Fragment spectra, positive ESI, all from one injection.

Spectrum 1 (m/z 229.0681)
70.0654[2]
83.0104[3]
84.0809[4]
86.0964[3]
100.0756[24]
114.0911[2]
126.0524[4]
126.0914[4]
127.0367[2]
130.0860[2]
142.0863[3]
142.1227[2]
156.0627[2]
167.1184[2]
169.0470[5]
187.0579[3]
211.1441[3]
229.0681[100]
Neutral losses: C2H2O to 187.0579, C2H4O2 to 169.0470, C6H10O4 to 83.0104. Small ions: 70.0654 C4H8N+. No confident formula. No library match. RT = 0.3 min

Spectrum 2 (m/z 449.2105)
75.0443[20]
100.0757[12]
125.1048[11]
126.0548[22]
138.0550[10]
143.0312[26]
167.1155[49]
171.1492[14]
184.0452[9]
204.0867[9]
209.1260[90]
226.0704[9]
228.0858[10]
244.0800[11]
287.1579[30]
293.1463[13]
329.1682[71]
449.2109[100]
Likely formula C17H34N2O10 ([M+Na]+, ion C17H34N2NaO10+). Class: Organooxygen compounds. Another ion of the same compound would help confirm this. RT = 0.3 min.
Peaks:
- 449.2109 C17H34N2NaO10+ precursor
- 329.1682 C13H26N2NaO6+
- 287.1579 C11H24N2NaO5+
- 244.0800 C8H15NNaO6+
- 228.0858 C10H14NO5+
- 226.0704 C10H12NO5+
- 209.1260 C9H18N2NaO2+
- 204.0867 C8H14NO5+
- 184.0452 C4H10NO7+
- 171.1492 C9H19N2O+
- 167.1155 C7H16N2NaO+
- 143.0312 C4H8NaO4+
- 138.0550 C7H8NO2+
- 126.0548 C6H8NO2+
- 125.1048 C5H14N2Na+
- 100.0757 C5H10NO+
- 75.0443 C3H7O2+

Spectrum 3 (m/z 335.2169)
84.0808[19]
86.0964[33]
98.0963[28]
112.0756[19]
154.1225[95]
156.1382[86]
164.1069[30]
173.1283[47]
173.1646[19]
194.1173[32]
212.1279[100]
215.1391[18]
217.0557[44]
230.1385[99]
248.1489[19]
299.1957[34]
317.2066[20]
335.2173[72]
Ion formula probably C15H31N2O6+. RT = 0.3 min.
Peaks:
- 335.2173 C15H31N2O6+ precursor
- 317.2066 C15H29N2O5+ (loss of H2O)
- 299.1957 C15H27N2O4+ (loss of 2 H2O)
- 248.1489 C11H22NO5+ (loss of C4H9NO)
- 230.1385 C11H20NO4+
- 215.1391 C10H19N2O3+
- 173.1646 C9H21N2O+
- 173.1283 C8H17N2O2+
- 164.1069 C10H14NO+
- 156.1382 C9H18NO+
- 154.1225 C9H16NO+
- 112.0756 C6H10NO+
- 98.0963 C6H12N+
- 86.0964 C5H12N+
- 84.0808 C5H10N+

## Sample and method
Sample origin: Homo sapiens
Mass spectrometer: Q Exactive
Study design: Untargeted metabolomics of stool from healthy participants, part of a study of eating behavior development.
Clinical group: healthy
Material: stool
Method: C18 RP-UHPLC, Q Exactive, positive mode
Extract: ethanol-water (9:1)
Dataset: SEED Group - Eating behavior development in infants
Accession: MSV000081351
